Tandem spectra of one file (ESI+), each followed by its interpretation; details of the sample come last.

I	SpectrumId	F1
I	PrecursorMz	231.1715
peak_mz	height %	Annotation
70.0659	31	C4H8N+ (loss of C7H15NO3)
72.0810	67	C4H10N+ (loss of C7H13NO3)
86.0968	100	C5H12N+ (loss of C6H11NO3)
87.0996	6
116.0712	52	C5H10NO2+ (loss of C6H13NO)
132.1028	11	C6H14NO2+ (loss of C5H9NO)
171.0337	10
189.0443	11
207.0550	12
215.0239	6
//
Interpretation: [M+H]+ of C11H22N2O3; a weak lead is H-Ile-Val-OH, CCC(C)C(N)C(=O)NC(C(=O)O)C(C)C or something close to it. Confidence 0.57. It comes off at 53 s.
Candidates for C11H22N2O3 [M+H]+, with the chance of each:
H-Ile-Val-OH, CCC(C)C(N)C(=O)NC(C(=O)O)C(C)C 0.11
Leucylvaline, CC(C)CC(N)C(=O)NC(C(=O)O)C(C)C 0.09
other 0.80

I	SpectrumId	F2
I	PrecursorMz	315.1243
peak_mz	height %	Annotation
105.0335	37	C7H5O+ benzoyl
110.0711	16
149.0605	100	C9H9O2+ (*CCOC(=O)c1ccccc1)
150.0643	7
152.0568	3
156.0774	4
163.0282	7
181.0408	4
268.2023	5
269.2039	3
//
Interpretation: [M+H]+ of C18H18O5, probably Diethylene glycol dibenzoate, O=C(OCCOCCOC(=O)c1ccccc1)c1ccccc1. This scan alone may not settle the call. Confidence 0.86. It comes off at 73 s.
Candidates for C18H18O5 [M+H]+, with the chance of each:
Diethylene glycol dibenzoate, O=C(OCCOCCOC(=O)c1ccccc1)c1ccccc1 0.86
other 0.14

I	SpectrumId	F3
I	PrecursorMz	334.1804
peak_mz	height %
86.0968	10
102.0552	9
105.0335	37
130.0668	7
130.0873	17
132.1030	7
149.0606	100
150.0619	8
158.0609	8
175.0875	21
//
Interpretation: Fragments with one fitting formula: 130.0668 C9H8N+, 102.0552 C4H8NO2+, 86.0968 C5H12N+. Formula candidates: C14H28N3O4S+ 0.08. It comes off at 68 s.

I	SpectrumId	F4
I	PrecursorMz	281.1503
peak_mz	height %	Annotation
91.0542	17	C7H7+ (loss of C7H14N2O4)
116.0701	7	C5H10NO2+ (loss of C9H11NO2)
119.0491	17	C8H7O+ (loss of C6H14N2O3)
120.0815	11	C8H10N+ (loss of C6H11NO4)
123.0786	18
136.0762	100	C8H10NO+ (loss of C6H11NO3)
137.0783	9
207.0543	7
219.0552	7
281.1482	8	C14H21N2O4+ precursor
//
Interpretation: [M+H]+ of C14H20N2O4; a weak lead is Tyrosyl-Valine, CC(C)C(NC(=O)C(N)Cc1ccc(O)cc1)C(=O)O or something close to it. Confidence 0.51. It comes off at 39 s.
Candidates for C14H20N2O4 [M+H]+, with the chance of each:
Tyrosyl-Valine, CC(C)C(NC(=O)C(N)Cc1ccc(O)cc1)C(=O)O 0.51
Val-Tyr, CC(C)C(N)C(=O)NC(Cc1ccc(O)cc1)C(=O)O 0.04
other 0.45

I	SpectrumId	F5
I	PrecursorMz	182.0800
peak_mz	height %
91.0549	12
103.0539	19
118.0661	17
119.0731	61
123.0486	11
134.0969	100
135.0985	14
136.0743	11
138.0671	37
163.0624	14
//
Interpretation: Losses from the precursor: CH2O2 to 136.0743. Fragments with one fitting formula: 134.0969 C9H12N+, 91.0549 C7H7+. It comes off at 32 s.

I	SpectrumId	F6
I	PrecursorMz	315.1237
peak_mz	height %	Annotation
105.0342	32	C7H5O+ benzoyl
149.0604	100	C9H9O2+ (*CCOC(=O)c1ccccc1)
150.0646	11
294.9203	7
312.9314	4
//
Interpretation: [M+H]+ of C18H18O5, probably Diethylene glycol dibenzoate, O=C(OCCOCCOC(=O)c1ccccc1)c1ccccc1. This scan alone may not settle the call. Confidence 0.83. It comes off at 7 s.
Candidates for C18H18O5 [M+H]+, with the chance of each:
Diethylene glycol dibenzoate, O=C(OCCOCCOC(=O)c1ccccc1)c1ccccc1 0.83
other 0.17

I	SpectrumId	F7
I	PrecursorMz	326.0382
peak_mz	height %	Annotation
207.1129	39
233.0373	100	C9H7N5OS+•
246.0456	67	C10H8N5OS+ (loss of CH4O2S)
261.0315	68	C10H7N5O2S+•
264.0033	30	C9H6N5OS2+ (*c1sc2nc3nc(N)[nH]c(=O)c3nc2c1SC)
279.9973	85	C9H6N5O2S2+ (loss of C2H6O)
282.0295	50
295.0180	33
308.0291	54	C11H10N5O2S2+ (loss of H2O)
326.0382	39	C11H12N5O3S2+ precursor
//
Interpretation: [M+H]+ of C11H11N5O3S2, probably Urothion, CSc1c(C(O)CO)sc2nc3nc(N)[nH]c(=O)c3nc12. Confidence 0.78. It comes off at 86 s.
Candidates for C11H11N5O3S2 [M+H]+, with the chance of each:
Urothion, CSc1c(C(O)CO)sc2nc3nc(N)[nH]c(=O)c3nc12 0.78
other 0.22

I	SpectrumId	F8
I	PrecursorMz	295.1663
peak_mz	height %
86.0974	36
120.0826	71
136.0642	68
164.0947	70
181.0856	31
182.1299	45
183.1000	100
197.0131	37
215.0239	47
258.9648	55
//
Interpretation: Fragments with one fitting formula: 120.0826 C8H10N+, 86.0974 C5H12N+. Commonly read as 120.0826 (phenylalanine immonium), 86.0974 (leucine or isoleucine immonium), though other structures fit. It comes off at 63 s.

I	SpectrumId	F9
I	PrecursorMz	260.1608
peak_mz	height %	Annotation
84.0450	94	C4H6NO+ (loss of C7H16N2O3)
86.0972	100	C5H12N+ (loss of C6H10N2O4)
100.0762	37	C5H10NO+ (loss of C6H12N2O3)
111.0553	26	C5H7N2O+ (loss of C6H15NO3)
129.0667	23	C5H9N2O2+ (loss of C6H13NO2)
132.1013	33
143.1195	35	C7H15N2O+ (loss of C4H7NO3)
197.1299	46	C10H17N2O2+ (loss of CH5NO2)
207.0188	24
242.1521	41	C11H20N3O3+ (loss of H2O)
//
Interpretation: Ion C11H22N3O4+, likely [M+H]+ of C11H21N3O4; structure open. This scan alone may not settle the call. Confidence 0.76. It comes off at 32 s.

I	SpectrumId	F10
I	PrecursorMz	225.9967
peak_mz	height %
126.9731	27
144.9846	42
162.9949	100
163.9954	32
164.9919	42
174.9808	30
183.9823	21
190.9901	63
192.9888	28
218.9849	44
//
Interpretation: Likely inorganic or metal-containing ion. This scan alone may not settle the call. Confidence 0.78. It comes off at 13 s.

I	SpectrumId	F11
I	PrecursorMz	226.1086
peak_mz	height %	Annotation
105.0351	34	C7H5O+ (loss of C4H11NO3)
126.0556	100	C6H8NO2+ (loss of C5H8O2)
127.0395	20	C6H7O3+ (loss of C5H9NO)
136.0761	19	C8H10NO+ (loss of C3H6O3)
146.0605	23	C9H8NO+ (loss of C2H8O3)
149.0599	31	C9H9O2+ (loss of C2H7NO2)
174.9851	50
184.9703	36
207.1147	36
226.1087	47	C11H16NO4+ precursor
//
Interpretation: Ion C11H16NO4+, likely [M+H]+ of C11H15NO4; structure open. Confidence 0.78. It comes off at 41 s.

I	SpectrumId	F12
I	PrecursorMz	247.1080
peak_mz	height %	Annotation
130.0671	13	C9H8N+ (loss of C4H7NO3)
144.0461	17	C9H6NO+ (loss of C4H9NO2)
156.0820	56	C11H10N+ (loss of C2H5NO3)
162.0556	100	C9H8NO2+ (loss of C4H7NO)
192.0347	18
210.0431	29
220.0292	27
228.0564	19
236.0222	15
238.0400	31
//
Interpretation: Ion C13H15N2O3+, likely [M+H]+ of C13H14N2O3; structure open. Confidence 0.85. It comes off at 88 s.
Candidates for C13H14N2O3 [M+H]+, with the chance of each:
O=C(O)C1Cc2c([nH]c3ccccc23)C(CO)N1 0.07
NC1CCc2cccc3c2N(C1=O)C(C(=O)O)C3 0.04
other 0.89

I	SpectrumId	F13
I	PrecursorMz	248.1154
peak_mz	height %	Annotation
202.0733	42	C9H8N5O+ (loss of C2H6O)
203.0801	9	C9H9N5O+•
214.0741	15	C10H8N5O+ (loss of CH6O)
215.0811	57	C10H9N5O+•
216.0887	12	C10H10N5O+ (loss of CH4O)
217.0968	42	C10H11N5O+•
218.1037	15	C10H12N5O+ (loss of CH2O)
230.1048	75	C11H12N5O+ (loss of H2O)
231.1087	8
248.1155	100	C11H14N5O2+ precursor
//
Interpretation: Ion C11H14N5O2+, likely [M+H]+ of C11H13N5O2; structure open. This scan alone may not settle the call. Confidence 0.72. It comes off at 55 s.
Candidates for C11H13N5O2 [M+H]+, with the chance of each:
CC(CO)c1cn2c3nc[nH]c3c(=O)n(C)c2n1 (in silico) 0.12
other 0.88

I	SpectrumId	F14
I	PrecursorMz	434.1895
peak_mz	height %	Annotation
127.0874	14	C6H11N2O+
169.0984	42	C8H13N2O2+
201.0706	30
272.1437	10	C12H22N3O2S+ (loss of C5H10N2O2S)
289.1718	8	C12H25N4O2S+ (loss of C5H7NO2S)
306.1327	9	C12H24N3O2S2+ (loss of C5H8N2O2)
323.1582	17	C12H27N4O2S2+ (loss of C5H5NO2)
392.1811	19	C15H30N5O3S2+ (loss of C2H2O)
416.1795	9	C17H30N5O3S2+ (loss of H2O)
434.1896	100	C17H32N5O4S2+ precursor
//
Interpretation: Ion C17H32N5O4S2+, likely [M+H]+ of C17H31N5O4S2; structure open. This scan alone may not settle the call. Confidence 0.81. It comes off at 26 s.

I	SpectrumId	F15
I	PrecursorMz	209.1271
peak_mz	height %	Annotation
105.0343	100	C7H5O+ (loss of C4H12N2O)
108.0820	21	C7H10N+ (loss of C4H7NO2)
128.0508	49	C9H6N+ (loss of C2H11NO2)
136.0764	34	C8H10NO+ (loss of C3H7NO)
144.0460	34
146.0616	94	C9H8NO+ (loss of C2H9NO)
148.0404	29
149.0608	57	C9H9O2+ (loss of C2H8N2)
162.0568	72
174.9861	59
//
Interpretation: Ion formula probably C11H17N2O2+. Confidence 0.88. It comes off at 42 s.

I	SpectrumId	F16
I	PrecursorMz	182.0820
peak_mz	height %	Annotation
91.0542	43	C7H7+ benzyl/tropylium
95.0493	20	C6H7O+ (*c1ccc(O)cc1)
119.0498	24	C8H7O+ (loss of CH5NO2)
120.0458	9	C7H6NO+ (loss of C2H6O2)
123.0446	19	C7H7O2+ (loss of C2H5NO)
136.0760	28	C8H10NO+ tyrosine immonium
138.0554	8	C7H8NO2+ (loss of C2H4O)
148.0399	100	C8H6NO2+ (loss of CH6O)
150.0561	9	C8H8NO2+ (loss of CH4O)
166.0511	15	C8H8NO3+ (loss of CH4)
//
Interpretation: [M+H]+ of C9H11NO3, probably Tyrosine, NC(Cc1ccc(O)cc1)C(=O)O. Confidence 0.72. It comes off at 25 s.
Candidates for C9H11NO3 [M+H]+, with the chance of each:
Tyrosine, NC(Cc1ccc(O)cc1)C(=O)O 0.72
other 0.28

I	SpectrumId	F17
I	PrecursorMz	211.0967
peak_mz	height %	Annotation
77.0391	8	C6H5+ phenyl
84.9614	21
95.0479	14
102.9726	7
105.0345	100	C7H5O+ benzoyl
133.9813	12
142.9848	31
149.0602	47	C9H9O2+ (*CCOC(=O)c1ccccc1)
174.9875	15
176.9798	9
//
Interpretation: [M+H]+ of C11H14O4, probably 2-(2-Hydroxyethoxy)ethyl benzoate, O=C(OCCOCCO)c1ccccc1. Confidence 0.72. It comes off at 11 s.
Candidates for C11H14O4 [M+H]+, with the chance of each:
2-(2-Hydroxyethoxy)ethyl benzoate, O=C(OCCOCCO)c1ccccc1 0.72
other 0.28

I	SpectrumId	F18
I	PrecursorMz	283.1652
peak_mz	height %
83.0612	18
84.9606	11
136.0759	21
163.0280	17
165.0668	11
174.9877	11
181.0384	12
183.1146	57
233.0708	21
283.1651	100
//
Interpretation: Fragments with one fitting formula: 83.0612 C4H7N2+. It comes off at 65 s.

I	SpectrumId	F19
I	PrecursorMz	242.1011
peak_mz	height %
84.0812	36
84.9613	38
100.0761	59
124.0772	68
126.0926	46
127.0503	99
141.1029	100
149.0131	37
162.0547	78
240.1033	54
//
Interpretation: Ion formula C9H17NNaO5+; adduct and structure open. This ion alone may not settle the call. It comes off at 34 s.

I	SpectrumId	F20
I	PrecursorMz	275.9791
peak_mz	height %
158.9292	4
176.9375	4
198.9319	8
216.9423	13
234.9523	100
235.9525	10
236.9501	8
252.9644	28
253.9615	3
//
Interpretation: Likely inorganic or metal-containing ion. Confidence 0.80. It comes off at 10 s.

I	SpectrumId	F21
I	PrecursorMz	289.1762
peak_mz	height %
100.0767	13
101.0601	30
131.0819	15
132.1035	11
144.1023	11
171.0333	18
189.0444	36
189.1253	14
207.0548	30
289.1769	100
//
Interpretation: Fragments with one fitting formula: 132.1035 C6H14NO2+, 131.0819 C5H11N2O2+. It comes off at 50 s.

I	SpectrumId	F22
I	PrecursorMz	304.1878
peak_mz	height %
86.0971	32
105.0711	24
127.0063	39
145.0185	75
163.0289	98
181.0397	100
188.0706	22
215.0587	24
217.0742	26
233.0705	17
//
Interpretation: Fragments with one fitting formula: 105.0711 C8H9+, 86.0971 C5H12N+. Commonly read as 86.0971 (leucine or isoleucine immonium), though other structures fit. It comes off at 69 s.

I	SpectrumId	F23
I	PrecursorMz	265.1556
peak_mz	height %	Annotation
98.9873	8
120.0804	13	C8H10N+ (loss of C6H11NO3)
123.0916	21	C7H11N2+ (loss of C7H10O3)
146.0609	11	C9H8NO+ (loss of C5H13NO2)
165.1026	100	C9H13N2O+ (loss of C5H8O2)
166.1060	8
188.0720	10	C11H10NO2+ (loss of C3H11NO)
189.0447	7
207.0545	9
265.1561	97	C14H21N2O3+ precursor
//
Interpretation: Ion C14H21N2O3+, likely [M+H]+ of C14H20N2O3; structure open. Confidence 0.78. It comes off at 52 s.

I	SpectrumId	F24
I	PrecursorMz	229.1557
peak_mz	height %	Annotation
70.0660	26	C4H8N+ (loss of C7H13NO3)
84.0805	30	C5H10N+ (loss of C6H11NO3)
86.0964	100	C5H12N+ (loss of C6H9NO3)
105.0357	30
109.0763	12	C6H9N2+ (loss of C5H12O3)
110.0700	9
116.0715	23	C5H10NO2+ (loss of C6H11NO)
136.0771	9	C8H10NO+ (loss of C3H11NO2)
149.0591	33
161.0117	8
//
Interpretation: Ion C11H21N2O3+, likely [M+H]+ of C11H20N2O3; structure open. Confidence 0.72. It comes off at 37 s.

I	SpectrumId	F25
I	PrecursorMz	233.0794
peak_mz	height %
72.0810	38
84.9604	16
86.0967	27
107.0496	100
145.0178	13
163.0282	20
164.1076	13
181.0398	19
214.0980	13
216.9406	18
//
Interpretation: Fragments with one fitting formula: 86.0967 C5H12N+, 72.0810 C4H10N+. Commonly read as 86.0967 (leucine or isoleucine immonium), though other structures fit. It comes off at 64 s.

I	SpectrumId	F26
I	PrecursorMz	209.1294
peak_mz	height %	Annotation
105.0343	100	C7H5O+ (loss of C4H12N2O)
109.0777	30	C6H9N2+ (loss of C5H8O2)
135.0928	22	C8H11N2+ (loss of C3H6O2)
147.0924	41	C9H11N2+ (loss of C2H6O2)
149.0610	46	C9H9O2+ (loss of C2H8N2)
156.9753	19
174.9860	73
181.0403	21
184.9702	18
209.1287	55	C11H17N2O2+ precursor
//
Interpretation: Ion formula probably C11H17N2O2+. Confidence 0.85. It comes off at 78 s.

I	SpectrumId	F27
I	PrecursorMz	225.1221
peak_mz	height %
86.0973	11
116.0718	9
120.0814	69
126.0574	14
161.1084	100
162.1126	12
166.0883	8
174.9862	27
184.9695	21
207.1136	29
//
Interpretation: Ion formula probably C9H18N2NaO3+. The call may need more than this one scan. Some main peaks are unassigned, so the spectrum may be mixed. It comes off at 57 s.

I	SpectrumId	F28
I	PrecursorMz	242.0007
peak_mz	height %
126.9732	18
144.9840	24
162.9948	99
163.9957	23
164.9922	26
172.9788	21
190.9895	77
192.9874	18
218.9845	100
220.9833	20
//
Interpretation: Likely inorganic or metal-containing ion. Confidence 0.80. It comes off at 14 s.

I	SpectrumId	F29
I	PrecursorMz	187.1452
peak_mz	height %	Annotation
84.9601	17
86.0968	100	C5H12N+ (loss of C4H7NO2)
98.0593	10
118.0647	9
126.0924	11	C7H12NO+ (loss of C2H7NO)
128.0507	10
128.1077	39	C7H14NO+ (loss of C2H5NO)
145.1345	30	C7H17N2O+ (loss of C2H2O)
156.9753	6
174.9873	15
//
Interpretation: [M+H]+ of C9H18N2O2; best candidate, uncertain: N-(5-acetamidopentyl)acetamide, CC(=O)NCCCCCNC(C)=O. Class: Carboxylic acids and derivatives. This scan alone may not settle the call. Confidence 0.61. It comes off at 43 s.
Candidates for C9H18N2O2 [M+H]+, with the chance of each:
N-(5-acetamidopentyl)acetamide, CC(=O)NCCCCCNC(C)=O 0.61
other 0.39

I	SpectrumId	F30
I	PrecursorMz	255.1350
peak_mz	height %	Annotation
84.0815	46	C5H10N+ (loss of C7H9NO4)
120.0812	60	C8H10N+ (loss of C4H9NO4)
134.0971	100	C9H12N+ (loss of C3H7NO4)
136.0775	24	C8H10NO+ (loss of C4H9NO3)
137.0595	27	C8H9O2+ (loss of C4H10N2O2)
148.1129	89	C10H14N+ (loss of C2H5NO4)
175.1241	28	C11H15N2+ (loss of CH4O4)
189.0445	47
207.0558	49
234.9524	70
//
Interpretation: Ion formula probably C12H19N2O4+. Confidence 0.86. It comes off at 47 s.

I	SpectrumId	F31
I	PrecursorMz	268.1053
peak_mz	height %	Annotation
110.0717	5	C5H8N3+ (loss of C5H6N2O4)
119.0361	3
135.0306	6	C5H3N4O+ (loss of C5H11NO3)
136.0624	100	C5H6N5+ protonated adenine
137.0464	58	C5H5N4O+ (loss of C5H9NO3)
138.0481	4
150.0561	5	C8H8NO2+ (loss of C2H6N4O2)
152.0578	52	C5H6N5O+ (loss of C5H8O3)
153.0421	4	C5H5N4O2+ (loss of C5H9NO2)
153.0608	3
//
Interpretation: [M+H]+ of C10H13N5O4, probably Adenosine, Nc1ncnc2c1ncn2C1OC(CO)C(O)C1O. Class: Purine nucleosides. Confidence 0.78. It comes off at 24 s.
Candidates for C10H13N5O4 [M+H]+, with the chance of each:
Adenosine, Nc1ncnc2c1ncn2C1OC(CO)C(O)C1O 0.78
other 0.22

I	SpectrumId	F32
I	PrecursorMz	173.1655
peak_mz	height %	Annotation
72.0813	7	C4H10N+ (loss of C5H11NO)
84.0819	4	C5H10N+ (loss of C4H11NO)
84.9594	4
86.0970	100	C5H12N+ (loss of C4H9NO)
109.0225	6
114.0911	21	C6H12NO+ (loss of C3H9N)
127.0076	7
132.0414	5
156.1395	10	C9H18NO+ (loss of NH3)
165.0443	4
//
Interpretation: Ion C9H21N2O+, likely [M+H]+ of C9H20N2O; structure open. This scan alone may not settle the call. Confidence 0.82. It comes off at 29 s.

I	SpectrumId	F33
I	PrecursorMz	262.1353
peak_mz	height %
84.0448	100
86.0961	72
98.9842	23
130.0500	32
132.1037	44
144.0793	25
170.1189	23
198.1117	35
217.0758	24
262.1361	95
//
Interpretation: Fragments with one fitting formula: 132.1037 C6H14NO2+. It comes off at 59 s.

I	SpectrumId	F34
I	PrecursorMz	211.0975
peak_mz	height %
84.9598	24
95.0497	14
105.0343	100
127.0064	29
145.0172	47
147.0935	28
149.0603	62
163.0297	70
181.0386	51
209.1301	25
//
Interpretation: Not annotated. It comes off at 72 s.

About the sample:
Source: Homo sapiens
Mass spectrometer: impact
Clinical group: healthy
Material: feces
Method: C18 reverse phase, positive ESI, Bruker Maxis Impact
Extract: methanol-water (1:1)
Study: SEED Grants - - Fecal
